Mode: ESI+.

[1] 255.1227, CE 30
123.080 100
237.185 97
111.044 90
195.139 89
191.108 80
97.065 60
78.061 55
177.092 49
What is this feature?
Losses from the precursor: C5H8O4 to 123.080. Ion formula probably C13H19O5+. This scan alone may not settle the call. The spectrum may be mixed. It comes off at 168 s.

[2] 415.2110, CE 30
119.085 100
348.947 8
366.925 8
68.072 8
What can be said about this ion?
Ion formula probably C24H31O6+. The spectrum may be mixed. It comes off at 168 s.
Possible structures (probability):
26% Schizandrin, COc1cc2c(c(OC)c1OC)-c1c(cc(OC)c(OC)c1OC)CC(C)(O)C(C)C2 as [M+H-H2O]+
4% Dimethyldibenzylidene sorbitol, Cc1ccc(C2OC3COC(c4ccc(C)c(C)c4)OC3C(C(O)CO)O2)cc1C as [M+H]+
70% something else

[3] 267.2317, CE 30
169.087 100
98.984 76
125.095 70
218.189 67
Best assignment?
Ion formula C17H31O2+; adduct and structure open. This scan alone may not settle the call. Some main peaks are unassigned, so the spectrum may be mixed. The spectrum may be mixed. It comes off at 168 s.

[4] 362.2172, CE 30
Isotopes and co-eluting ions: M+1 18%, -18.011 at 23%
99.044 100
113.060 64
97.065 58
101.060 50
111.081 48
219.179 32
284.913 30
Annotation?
C17H32NO7+; most likely C17H28O7 as [M+NH4]+. No structure assigned. It comes off at 169 s.
Possible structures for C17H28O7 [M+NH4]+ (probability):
11% [6-oxo-6-(2-prop-2-enoyloxyethoxy)hexyl] 6-hydroxyhexanoate, C=CC(=O)OCCOC(=O)CCCCCOC(=O)CCCCCO
4% C=CC(=O)OCCCOC(C1COC(C)(C)O1)C1COC(C)(C)O1
85% something else

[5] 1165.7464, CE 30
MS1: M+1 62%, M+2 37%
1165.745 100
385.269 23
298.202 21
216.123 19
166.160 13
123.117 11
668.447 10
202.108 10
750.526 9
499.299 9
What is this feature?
By mass alone: 123.117 C9H15+. It comes off at 169 s.

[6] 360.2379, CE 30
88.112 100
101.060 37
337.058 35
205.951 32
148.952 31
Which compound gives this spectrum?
Ion formula probably C18H34NO6+. This scan alone may not settle the call. The spectrum may be mixed. It comes off at 169 s.

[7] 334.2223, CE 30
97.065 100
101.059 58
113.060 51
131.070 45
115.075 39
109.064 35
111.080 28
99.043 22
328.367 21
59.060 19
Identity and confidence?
C16H32NO6+; most likely C16H28O6 as [M+NH4]+. No structure assigned. The spectrum may be mixed. It comes off at 169 s.

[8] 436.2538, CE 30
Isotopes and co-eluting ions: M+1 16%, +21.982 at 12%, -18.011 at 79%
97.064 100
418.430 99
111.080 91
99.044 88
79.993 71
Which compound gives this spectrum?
Ion formula probably C20H38NO9+. This spectrum alone may not be enough to confirm it. It comes off at 169 s.

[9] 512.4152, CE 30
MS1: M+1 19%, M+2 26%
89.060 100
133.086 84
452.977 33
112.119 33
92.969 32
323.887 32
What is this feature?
Peaks explained: 133.086 C6H13O3+, 89.060 C4H9O2+. Ion formula probably C26H58NO8+. It comes off at 169 s.
Possible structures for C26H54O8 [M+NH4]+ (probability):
30% Dodecylheptaglycol, CCCCCCCCCCCCOCCOCCOCCOCCOCCOCCOCCO
7% CCCCCCOCCOCCOCCOCCOCCOCCOCCOCCCCCC
5% CCCCCCCOCCOCCOCCOCCOCCOCCOCCOCCCCC
58% something else

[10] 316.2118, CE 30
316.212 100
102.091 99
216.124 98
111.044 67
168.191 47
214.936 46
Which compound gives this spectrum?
Ion formula C16H30NO5+; adduct and structure open. This scan alone may not settle the call. The spectrum may be mixed. It comes off at 169 s.

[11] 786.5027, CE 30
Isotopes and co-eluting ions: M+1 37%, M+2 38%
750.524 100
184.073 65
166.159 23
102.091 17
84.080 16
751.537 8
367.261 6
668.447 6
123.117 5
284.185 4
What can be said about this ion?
Losses from the precursor: HCl to 750.524. By mass alone: 166.159 C11H20N+, 123.117 C9H15+, 102.091 C5H12NO+, 84.080 C5H10N+. It comes off at 169 s.

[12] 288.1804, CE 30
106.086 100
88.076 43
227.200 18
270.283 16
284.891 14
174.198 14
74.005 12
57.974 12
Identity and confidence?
Ion formula probably C14H26NO5+. This scan alone may not settle the call. The spectrum may be mixed. It comes off at 169 s.

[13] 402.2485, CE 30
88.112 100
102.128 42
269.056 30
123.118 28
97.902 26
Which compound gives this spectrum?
Ion formula probably C20H36NO7+. This ion alone may not settle the call. The spectrum may be mixed. It comes off at 169 s.

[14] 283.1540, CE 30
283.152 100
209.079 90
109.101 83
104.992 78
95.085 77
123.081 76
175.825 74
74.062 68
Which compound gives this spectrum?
Ion formula probably C15H23O5+. This scan alone may not settle the call. The spectrum may be mixed. It comes off at 169 s.

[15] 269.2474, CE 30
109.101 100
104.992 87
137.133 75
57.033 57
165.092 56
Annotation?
Ion formula probably C17H33O2+. The spectrum may be mixed. It comes off at 170 s.

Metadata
Organism: Caenorhabditis elegans
Instrument: Thermo Orbitrap ID-X Tribrid
Study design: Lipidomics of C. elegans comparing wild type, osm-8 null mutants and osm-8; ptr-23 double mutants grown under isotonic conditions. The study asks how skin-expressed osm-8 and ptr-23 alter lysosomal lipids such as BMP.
Medium: NGM plates with OP50, 51 mM NaCl
Genotype: osm-8(dr170) mutant
Time: day 1 adult
Material: whole worms (day 1 adults)
Method: positive mode lipidomics, C18
Data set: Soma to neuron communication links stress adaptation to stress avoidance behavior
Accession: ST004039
